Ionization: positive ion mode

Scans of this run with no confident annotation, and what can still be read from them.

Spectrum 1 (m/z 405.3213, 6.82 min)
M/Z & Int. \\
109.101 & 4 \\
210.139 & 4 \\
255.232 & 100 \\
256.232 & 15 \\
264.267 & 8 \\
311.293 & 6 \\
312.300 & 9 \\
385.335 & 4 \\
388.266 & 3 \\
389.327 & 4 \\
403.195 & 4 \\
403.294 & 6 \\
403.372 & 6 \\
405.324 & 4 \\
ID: C22H45O6+; most likely C22H44O6 as [M+H]+. No structure assigned. Estimated probability 0.75.
Peak formulas, by exact mass: 255.232: C16H31O2+; 311.293: C20H39O2+ (C2H6O4 lost); 405.324: precursor
Structure candidates for C22H44O6 [M+H]+, most likely first: 2-[2-[2-(2-hydroxyethoxy)ethoxy]ethoxy]ethyl tetradecanoate, CCCCCCCCCCCCCC(=O)OCCOCCOCCOCCO 38%; CCCCC1OC(CC)(OCCOCCOCCO)OCC1(CC)CCCC 4%; none of these 58%

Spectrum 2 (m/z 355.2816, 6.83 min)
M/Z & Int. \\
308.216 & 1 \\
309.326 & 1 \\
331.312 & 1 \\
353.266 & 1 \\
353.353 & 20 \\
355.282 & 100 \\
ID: Ion formula probably C19H40NaO4+. Another ion of the same compound would help confirm this.

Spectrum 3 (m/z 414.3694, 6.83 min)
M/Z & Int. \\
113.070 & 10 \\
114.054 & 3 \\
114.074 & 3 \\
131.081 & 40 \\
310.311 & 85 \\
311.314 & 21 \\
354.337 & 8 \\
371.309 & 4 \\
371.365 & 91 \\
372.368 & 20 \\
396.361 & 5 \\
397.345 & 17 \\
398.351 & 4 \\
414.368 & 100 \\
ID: Composition C23H48N3O3+; not identified further. A better scan would help confirm this.

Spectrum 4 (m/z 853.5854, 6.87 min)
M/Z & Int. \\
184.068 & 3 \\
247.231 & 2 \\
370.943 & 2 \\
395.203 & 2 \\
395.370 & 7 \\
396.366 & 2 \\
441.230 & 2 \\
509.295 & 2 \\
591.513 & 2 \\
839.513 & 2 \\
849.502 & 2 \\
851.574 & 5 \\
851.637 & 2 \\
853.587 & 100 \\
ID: Ion formula probably C42H86NaO15+. Another ion of the same compound would help confirm this.

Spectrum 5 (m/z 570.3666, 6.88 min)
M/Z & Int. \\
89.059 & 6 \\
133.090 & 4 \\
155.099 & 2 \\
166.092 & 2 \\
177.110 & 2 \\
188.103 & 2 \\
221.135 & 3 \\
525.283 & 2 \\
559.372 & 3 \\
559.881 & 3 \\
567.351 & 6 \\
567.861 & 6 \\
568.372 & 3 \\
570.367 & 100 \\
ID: No annotation.

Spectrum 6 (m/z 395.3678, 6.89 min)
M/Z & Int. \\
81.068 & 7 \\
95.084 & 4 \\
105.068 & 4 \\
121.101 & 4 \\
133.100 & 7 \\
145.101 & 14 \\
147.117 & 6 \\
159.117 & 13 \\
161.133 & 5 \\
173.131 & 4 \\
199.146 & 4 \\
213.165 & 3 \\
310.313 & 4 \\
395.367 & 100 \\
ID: Composition C29H47+; not identified further. A better scan would help confirm this. Estimated probability 0.93.
Peak formulas, by exact mass: 95.084: C7H11+; 121.101: C9H13+; 145.101: C11H13+; 147.117: C11H15+; 159.117: C12H15+; 161.133: C12H17+; 173.131: C13H17+; 395.367: precursor

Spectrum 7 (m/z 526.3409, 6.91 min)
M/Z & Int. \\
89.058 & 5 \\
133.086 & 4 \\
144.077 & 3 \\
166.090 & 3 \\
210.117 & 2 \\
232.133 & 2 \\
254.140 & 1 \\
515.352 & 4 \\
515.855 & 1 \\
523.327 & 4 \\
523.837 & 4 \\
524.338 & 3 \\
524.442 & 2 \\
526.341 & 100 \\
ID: Low-mass fragments fit 133.086 C6H13O3+.

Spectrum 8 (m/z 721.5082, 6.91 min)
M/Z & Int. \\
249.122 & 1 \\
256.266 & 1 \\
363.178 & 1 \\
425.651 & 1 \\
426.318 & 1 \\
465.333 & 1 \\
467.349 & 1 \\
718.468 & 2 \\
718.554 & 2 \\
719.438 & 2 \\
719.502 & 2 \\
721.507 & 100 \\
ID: Ion formula probably C36H74NaO12+. Another ion of the same compound would help confirm this.

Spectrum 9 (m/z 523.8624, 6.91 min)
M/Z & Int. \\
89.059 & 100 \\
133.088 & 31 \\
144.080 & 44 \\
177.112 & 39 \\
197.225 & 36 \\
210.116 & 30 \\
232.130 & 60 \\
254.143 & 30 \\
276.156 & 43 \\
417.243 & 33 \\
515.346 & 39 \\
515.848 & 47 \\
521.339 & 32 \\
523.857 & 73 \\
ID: Low-mass fragments fit 144.080 C10H10N+, 89.059 C4H9O2+.

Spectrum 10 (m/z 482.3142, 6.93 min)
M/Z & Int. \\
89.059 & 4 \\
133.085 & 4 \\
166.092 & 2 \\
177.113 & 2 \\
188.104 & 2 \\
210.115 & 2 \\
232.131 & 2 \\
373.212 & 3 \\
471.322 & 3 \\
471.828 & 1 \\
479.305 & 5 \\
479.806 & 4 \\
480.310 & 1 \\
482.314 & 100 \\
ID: Unknown.

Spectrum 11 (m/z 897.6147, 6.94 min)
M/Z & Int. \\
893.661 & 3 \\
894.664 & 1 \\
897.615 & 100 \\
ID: Ion formula probably C44H90NaO16+. Another ion of the same compound would help confirm this.

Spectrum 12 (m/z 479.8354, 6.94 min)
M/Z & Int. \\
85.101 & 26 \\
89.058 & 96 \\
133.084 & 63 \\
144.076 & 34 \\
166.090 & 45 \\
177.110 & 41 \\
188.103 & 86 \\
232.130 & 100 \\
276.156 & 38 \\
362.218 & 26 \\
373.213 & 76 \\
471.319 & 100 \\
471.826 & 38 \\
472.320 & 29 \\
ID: Low-mass fragments fit 144.076 C5H10N3O2+, 85.101 C6H13+.

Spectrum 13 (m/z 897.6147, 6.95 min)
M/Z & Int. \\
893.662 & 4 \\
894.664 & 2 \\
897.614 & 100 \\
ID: Ion formula probably C44H90NaO16+. Another ion of the same compound would help confirm this.

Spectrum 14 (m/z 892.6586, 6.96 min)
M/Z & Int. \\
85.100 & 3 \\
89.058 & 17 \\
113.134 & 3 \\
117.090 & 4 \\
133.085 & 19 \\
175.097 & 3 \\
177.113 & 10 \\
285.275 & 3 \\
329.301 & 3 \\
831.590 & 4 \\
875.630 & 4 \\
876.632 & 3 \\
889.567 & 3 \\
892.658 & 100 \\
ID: Precursor loses NH3 to 875.630. Low-mass fragments fit 85.100 C6H13+.

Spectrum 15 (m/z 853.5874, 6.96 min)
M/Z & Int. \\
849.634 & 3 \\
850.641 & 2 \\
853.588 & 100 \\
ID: Ion formula probably C42H86NaO15+. Another ion of the same compound would help confirm this.

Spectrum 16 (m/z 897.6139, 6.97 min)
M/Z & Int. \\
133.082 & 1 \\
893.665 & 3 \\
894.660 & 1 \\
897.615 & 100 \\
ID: Ion formula probably C44H90NaO16+. Another ion of the same compound would help confirm this.

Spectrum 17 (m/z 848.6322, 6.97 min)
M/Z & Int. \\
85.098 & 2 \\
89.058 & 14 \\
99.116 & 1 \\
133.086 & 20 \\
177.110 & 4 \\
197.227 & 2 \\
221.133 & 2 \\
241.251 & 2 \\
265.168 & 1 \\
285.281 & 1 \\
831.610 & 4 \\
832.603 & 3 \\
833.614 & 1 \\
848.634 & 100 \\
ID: Ion formula probably C42H90NO15+. A better scan would help confirm this.

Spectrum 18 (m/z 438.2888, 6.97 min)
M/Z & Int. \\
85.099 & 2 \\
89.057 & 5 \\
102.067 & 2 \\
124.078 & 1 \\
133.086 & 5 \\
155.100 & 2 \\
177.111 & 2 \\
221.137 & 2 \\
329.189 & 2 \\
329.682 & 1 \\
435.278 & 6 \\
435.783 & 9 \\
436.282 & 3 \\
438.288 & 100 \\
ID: Low-mass fragments fit 133.086 C6H13O3+.

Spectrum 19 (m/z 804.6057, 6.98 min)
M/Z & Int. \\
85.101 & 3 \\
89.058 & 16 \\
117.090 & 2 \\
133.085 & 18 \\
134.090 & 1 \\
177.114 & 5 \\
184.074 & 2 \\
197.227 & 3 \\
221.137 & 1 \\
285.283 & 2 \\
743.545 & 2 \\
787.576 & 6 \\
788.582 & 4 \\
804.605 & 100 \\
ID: Ion formula probably C40H86NO14+. A better scan would help confirm this. Estimated probability 0.76.
Peak formulas, by exact mass: 85.101: C6H13+; 133.085: C6H13O3+; 177.114: C11H15NO+•; 184.074: C9H12O4+•; 197.227: C14H29+; 221.137: C10H21O5+; 787.576: C40H83O14+ (NH3 lost); 804.605: precursor

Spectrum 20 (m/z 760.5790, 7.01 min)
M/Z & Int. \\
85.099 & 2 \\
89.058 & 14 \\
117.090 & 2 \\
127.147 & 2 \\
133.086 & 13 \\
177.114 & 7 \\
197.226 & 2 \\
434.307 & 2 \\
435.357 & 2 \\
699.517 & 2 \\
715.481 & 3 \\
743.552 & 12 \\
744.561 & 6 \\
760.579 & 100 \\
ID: Composition C38H82NO13+; not identified further. Class: Organooxygen compounds. Estimated probability 0.96.
Peak formulas, by exact mass: 117.090: C6H13O2+; 133.086: C6H13O3+; 177.114: C11H15NO+•; 197.226: C14H29+; 743.552: C38H79O13+ (NH3 lost); 760.579: precursor

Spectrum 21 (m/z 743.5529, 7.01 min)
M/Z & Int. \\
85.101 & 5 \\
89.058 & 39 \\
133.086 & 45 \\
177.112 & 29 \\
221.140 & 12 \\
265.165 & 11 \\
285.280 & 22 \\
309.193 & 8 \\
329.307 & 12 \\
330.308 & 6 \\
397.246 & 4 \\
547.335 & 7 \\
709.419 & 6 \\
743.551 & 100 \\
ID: Ion formula probably C38H79O13+. A better scan would help confirm this. Estimated probability 0.80.
Peak formulas, by exact mass: 85.101: C6H13+; 133.086: C6H13O3+; 177.112: C8H17O4+; 265.165: C12H25O6+; 285.280: C18H37O2+; 743.551: precursor
Structure candidates for C38H78O13 [M+H]+, most likely first: CCCCCCCCCCCCCCOCCOCCOCCOCCOCCOCCOCCOCCOCCOCCOCCOCCO 14%; none of these 86%

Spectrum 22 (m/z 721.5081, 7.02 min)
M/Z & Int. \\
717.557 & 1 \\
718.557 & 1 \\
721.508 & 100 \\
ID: Composition C36H74NaO12+; not identified further. Another ion of the same compound would help confirm this.

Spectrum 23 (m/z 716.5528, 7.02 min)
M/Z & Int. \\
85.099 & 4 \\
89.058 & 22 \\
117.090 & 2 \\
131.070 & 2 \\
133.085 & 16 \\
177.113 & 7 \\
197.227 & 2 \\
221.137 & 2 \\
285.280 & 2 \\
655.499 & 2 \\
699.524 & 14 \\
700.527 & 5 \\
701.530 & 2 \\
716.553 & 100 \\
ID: Ion formula probably C36H78NO12+. A better scan would help confirm this.

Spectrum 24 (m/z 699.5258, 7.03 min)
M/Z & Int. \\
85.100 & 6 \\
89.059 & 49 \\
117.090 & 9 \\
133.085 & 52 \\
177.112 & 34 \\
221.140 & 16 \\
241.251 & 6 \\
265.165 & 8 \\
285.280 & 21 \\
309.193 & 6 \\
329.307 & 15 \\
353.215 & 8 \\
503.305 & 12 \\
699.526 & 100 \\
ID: C36H75O12+; most likely C36H74O12 as [M+H]+. No structure assigned. A better scan would help confirm this. Estimated probability 0.70.
Peak formulas, by exact mass: 89.059: C4H9O2+; 117.090: C6H13O2+; 133.085: C6H13O3+; 177.112: C8H17O4+; 265.165: C12H25O6+; 503.305: C22H47O12+; 699.526: precursor
Structure candidates for C36H74O12 [M+H]+, most likely first: CCCCCCCCCCCCCCOCCOCCOCCOCCOCCOCCOCCOCCOCCOCCOCCO 10%; CCCCCCCCCCCCOCCCCOCCOCCOCCOCCOCCOCCOCCOCCOCCOCCO 3%; none of these 87%

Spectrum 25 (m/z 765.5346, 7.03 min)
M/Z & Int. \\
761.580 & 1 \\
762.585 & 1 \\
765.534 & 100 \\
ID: Ion formula probably C38H78NaO13+. Another ion of the same compound would help confirm this.

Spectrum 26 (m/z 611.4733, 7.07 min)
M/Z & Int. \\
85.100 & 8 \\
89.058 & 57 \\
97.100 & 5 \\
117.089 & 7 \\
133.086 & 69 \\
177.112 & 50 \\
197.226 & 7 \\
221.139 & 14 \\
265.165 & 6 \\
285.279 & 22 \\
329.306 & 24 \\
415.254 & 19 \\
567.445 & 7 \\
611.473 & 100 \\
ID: Likely CCCCCCCCCCCCCCOCCOCCOCCOCCOCCOCCOCCOCCOCCO or a close isomer (C32H66O10, [M+H]+). Estimated probability 0.72.
Peak formulas, by exact mass: 133.086: C6H13O3+; 177.112: C8H17O4+; 197.226: C14H29+; 221.139: C10H21O5+; 265.165: C12H25O6+; 285.279: C18H37O2+; 415.254: C18H39O10+; 567.445: C30H63O9+ (C2H4O lost); 611.473: precursor
Structure candidates for C32H66O10 [M+H]+, most likely first: CCCCCCCCCCCCCCOCCOCCOCCOCCOCCOCCOCCOCCOCCO 72%; none of these 28%

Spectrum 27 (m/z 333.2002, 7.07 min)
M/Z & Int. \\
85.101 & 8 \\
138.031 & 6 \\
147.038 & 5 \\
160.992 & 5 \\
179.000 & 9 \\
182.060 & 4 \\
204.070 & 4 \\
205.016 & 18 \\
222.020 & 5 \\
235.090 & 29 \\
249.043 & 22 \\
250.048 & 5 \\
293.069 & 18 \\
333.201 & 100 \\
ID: Reads as calcium adduct ion (CaC13H33N4OS+). Estimated probability 0.53.

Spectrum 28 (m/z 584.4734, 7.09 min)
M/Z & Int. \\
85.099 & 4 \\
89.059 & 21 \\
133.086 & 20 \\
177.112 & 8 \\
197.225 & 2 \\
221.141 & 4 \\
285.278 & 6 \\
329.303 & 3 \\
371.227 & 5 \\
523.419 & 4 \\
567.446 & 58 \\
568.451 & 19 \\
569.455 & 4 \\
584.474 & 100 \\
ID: [M+NH4]+ of C30H62O9; a weak lead is CCCCCCCCCCCCCCOCCOCCOCCOCCOCCOCCOCCOCCO or something close to it. Estimated probability 0.51.
Peak formulas, by exact mass: 133.086: C6H13O3+; 177.112: C8H17O4+; 197.225: C14H29+; 285.278: C18H37O2+; 371.227: C16H35O9+; 523.419: C28H59O8+ (C2H7NO lost); 567.446: C30H63O9+ (NH3 lost); 584.474: precursor
Structure candidates for C30H62O9 [M+NH4]+, most likely first: CCCCCCCCCCCCCCOCCOCCOCCOCCOCCOCCOCCOCCO 51%; none of these 49%

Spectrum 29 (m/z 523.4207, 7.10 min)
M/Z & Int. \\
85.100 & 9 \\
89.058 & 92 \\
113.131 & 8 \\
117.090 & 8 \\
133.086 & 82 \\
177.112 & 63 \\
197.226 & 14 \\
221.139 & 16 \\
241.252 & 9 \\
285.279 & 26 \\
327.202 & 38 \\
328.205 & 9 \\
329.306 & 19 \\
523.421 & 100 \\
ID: C28H59O8+; most likely C28H58O8 as [M+H]+. No structure assigned. Estimated probability 0.96.
Peak formulas, by exact mass: 117.090: C6H13O2+; 197.226: C14H29+; 241.252: C16H33O+; 285.279: C18H37O2+; 327.202: C14H31O8+; 329.306: C20H41O3+; 523.421: precursor
Structure candidates for C28H58O8 [M+H]+, most likely first: CCCCCCCCCCCCCCOCCOCCOCCOCCOCCOCCOCCO 45%; none of these 55%
